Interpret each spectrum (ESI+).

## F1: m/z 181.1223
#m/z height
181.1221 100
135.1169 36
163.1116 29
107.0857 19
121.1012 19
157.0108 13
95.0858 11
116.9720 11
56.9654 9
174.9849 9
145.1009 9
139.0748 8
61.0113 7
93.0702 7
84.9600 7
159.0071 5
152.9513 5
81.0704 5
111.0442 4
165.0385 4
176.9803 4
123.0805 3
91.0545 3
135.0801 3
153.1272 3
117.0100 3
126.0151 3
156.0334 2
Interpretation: Fragments with one fitting formula: 163.1116 C11H15O+, 135.1169 C10H15+, 123.0805 C8H11O+, 111.0442 C6H7O2+, 107.0857 C8H11+, 95.0858 C7H11+, 93.0702 C7H9+, 81.0704 C6H9+. Elutes at 238 s.

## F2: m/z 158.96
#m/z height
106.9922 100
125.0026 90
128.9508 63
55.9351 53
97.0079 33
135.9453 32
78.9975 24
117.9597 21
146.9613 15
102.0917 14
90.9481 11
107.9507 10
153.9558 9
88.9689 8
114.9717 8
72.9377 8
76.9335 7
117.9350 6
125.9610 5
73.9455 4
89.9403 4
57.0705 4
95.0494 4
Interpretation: Likely calcium adduct ion: CaC4H2NO2Na+. Confidence 0.69. Elutes at 239 s.

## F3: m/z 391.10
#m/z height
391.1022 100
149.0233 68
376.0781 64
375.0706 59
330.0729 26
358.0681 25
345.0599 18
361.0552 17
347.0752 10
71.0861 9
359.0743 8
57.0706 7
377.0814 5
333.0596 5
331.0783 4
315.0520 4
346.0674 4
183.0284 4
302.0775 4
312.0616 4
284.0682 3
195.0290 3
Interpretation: Fragments with one fitting formula: 71.0861 C5H11+. Elutes at 239 s.

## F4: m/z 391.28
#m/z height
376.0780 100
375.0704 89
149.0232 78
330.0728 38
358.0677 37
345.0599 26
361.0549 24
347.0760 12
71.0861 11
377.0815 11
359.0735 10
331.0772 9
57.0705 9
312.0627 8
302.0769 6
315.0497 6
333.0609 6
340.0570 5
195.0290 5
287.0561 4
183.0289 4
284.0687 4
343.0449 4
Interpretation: Fragments with one fitting formula: 149.0232 C8H5O3+, 71.0861 C5H11+. Possible markers: 149.0232 (phthalate). Elutes at 239 s.

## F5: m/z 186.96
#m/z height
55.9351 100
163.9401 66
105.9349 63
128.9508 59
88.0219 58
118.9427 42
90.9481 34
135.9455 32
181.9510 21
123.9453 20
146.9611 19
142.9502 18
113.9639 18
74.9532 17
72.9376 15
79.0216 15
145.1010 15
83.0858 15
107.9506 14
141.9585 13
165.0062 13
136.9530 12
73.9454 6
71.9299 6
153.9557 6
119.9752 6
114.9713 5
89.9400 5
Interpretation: Reads as inorganic or metal-containing ion. Confidence 0.80. Elutes at 239 s.

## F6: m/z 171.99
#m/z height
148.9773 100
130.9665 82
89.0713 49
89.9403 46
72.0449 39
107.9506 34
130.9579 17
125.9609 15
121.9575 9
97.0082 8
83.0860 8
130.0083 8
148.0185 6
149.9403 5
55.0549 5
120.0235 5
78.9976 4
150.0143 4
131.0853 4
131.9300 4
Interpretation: Reads as inorganic or metal-containing ion. Confidence 0.80. Elutes at 239 s.

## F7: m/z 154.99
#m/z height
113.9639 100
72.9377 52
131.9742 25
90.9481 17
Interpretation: Reads as inorganic or metal-containing ion. Confidence 0.80. Elutes at 240 s.

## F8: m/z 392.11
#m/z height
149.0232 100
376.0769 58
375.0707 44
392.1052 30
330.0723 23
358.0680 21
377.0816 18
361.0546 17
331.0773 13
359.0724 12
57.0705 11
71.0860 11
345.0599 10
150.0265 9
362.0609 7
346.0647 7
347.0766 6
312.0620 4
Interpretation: Fragments with one fitting formula: 149.0232 C8H5O3+, 71.0860 C5H11+, 57.0705 C4H9+. Possible markers: 149.0232 (phthalate). Elutes at 240 s.

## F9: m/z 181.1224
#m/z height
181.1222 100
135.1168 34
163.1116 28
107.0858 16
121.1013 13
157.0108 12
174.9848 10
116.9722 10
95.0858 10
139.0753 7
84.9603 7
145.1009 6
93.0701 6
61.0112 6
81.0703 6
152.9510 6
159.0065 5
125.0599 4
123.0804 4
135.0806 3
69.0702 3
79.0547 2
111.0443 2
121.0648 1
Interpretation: Fragments with one fitting formula: 163.1116 C11H15O+, 135.1168 C10H15+, 125.0599 C7H9O2+, 123.0804 C8H11O+, 107.0858 C8H11+, 95.0858 C7H11+, 93.0701 C7H9+, 81.0703 C6H9+. Elutes at 242 s.

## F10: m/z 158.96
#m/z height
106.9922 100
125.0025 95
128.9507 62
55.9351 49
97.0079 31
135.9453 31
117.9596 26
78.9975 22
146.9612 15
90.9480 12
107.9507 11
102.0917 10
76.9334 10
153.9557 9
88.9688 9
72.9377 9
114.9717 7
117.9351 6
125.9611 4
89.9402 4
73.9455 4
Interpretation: Likely calcium adduct ion: CaC4H2NO2Na+. Confidence 0.69. Elutes at 242 s.

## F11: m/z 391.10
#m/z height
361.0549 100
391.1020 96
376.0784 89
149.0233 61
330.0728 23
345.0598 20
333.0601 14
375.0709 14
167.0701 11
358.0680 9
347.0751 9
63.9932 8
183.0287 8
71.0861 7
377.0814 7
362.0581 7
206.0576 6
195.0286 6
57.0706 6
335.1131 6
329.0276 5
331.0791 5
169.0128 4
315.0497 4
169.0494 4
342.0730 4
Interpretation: Fragments with one fitting formula: 71.0861 C5H11+. Elutes at 242 s.

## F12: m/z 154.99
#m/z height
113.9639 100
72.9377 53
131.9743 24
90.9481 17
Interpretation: Reads as inorganic or metal-containing ion. Confidence 0.80. Elutes at 243 s.

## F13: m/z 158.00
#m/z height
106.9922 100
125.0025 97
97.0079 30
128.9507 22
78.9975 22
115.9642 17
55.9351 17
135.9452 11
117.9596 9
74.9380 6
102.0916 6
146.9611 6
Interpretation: Reads as inorganic or metal-containing ion. Confidence 0.80. Elutes at 245 s.

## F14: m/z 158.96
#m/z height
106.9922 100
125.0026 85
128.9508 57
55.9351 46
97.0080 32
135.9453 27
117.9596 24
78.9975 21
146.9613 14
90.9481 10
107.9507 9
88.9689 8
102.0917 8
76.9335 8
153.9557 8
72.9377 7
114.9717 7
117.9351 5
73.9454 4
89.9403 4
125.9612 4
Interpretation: Likely calcium adduct ion: CaC4H2NO2Na+. Confidence 0.69. Elutes at 246 s.

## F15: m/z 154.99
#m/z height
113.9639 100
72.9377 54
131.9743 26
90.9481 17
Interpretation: Reads as inorganic or metal-containing ion. Confidence 0.80. Elutes at 247 s.

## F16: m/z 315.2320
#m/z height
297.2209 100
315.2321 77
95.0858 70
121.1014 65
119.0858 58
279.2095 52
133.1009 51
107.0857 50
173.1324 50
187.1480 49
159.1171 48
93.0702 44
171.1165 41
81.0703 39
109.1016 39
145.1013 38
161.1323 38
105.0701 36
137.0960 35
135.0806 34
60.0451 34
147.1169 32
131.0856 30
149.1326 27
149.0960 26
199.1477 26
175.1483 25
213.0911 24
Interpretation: Fragments with one fitting formula: 173.1324 C13H17+, 159.1171 C12H15+, 133.1009 C10H13+, 119.0858 C9H11+, 107.0857 C8H11+, 95.0858 C7H11+, 93.0702 C7H9+, 81.0703 C6H9+. Elutes at 247 s.

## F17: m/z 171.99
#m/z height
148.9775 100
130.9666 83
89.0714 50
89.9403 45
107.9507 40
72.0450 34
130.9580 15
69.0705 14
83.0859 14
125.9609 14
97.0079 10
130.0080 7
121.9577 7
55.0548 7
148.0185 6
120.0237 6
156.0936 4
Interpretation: Reads as inorganic or metal-containing ion. Confidence 0.80. Elutes at 247 s.

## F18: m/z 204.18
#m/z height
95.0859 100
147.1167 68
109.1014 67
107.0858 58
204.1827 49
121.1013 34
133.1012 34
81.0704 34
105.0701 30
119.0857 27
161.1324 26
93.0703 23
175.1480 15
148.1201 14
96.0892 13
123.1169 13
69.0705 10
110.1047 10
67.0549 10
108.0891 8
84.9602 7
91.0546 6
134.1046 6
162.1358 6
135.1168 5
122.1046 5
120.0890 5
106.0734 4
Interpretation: No confident match or formula. Elutes at 248 s.

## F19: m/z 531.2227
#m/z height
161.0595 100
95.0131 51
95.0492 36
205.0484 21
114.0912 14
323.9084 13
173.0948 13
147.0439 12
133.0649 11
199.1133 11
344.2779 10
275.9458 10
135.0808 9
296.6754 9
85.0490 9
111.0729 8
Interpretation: Fragments with one fitting formula: 135.0808 C9H11O+, 114.0912 C6H12NO+, 95.0492 C6H7O+, 95.0131 C5H3O2+. Elutes at 249 s.

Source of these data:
Organism: Euphorbiaceae
MS platform: Q-Exactive Plus
Preparation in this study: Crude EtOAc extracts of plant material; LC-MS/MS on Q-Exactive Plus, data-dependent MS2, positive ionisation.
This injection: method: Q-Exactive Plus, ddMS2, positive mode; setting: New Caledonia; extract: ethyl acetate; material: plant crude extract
Title: New Caledonian Euphorbiaceae part2
MassIVE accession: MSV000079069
